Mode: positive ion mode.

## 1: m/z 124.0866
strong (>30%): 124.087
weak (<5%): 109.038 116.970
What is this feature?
Tentative composition C6H10N3+. A better scan would help confirm this. It comes off at 9.0 min.

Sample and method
Organism or sample type: Mus musculus
Instrument: Bruker impact HD (Q-TOF)
Preparation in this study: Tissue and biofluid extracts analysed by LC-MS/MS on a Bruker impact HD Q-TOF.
Time: embryonic day 17.5
Data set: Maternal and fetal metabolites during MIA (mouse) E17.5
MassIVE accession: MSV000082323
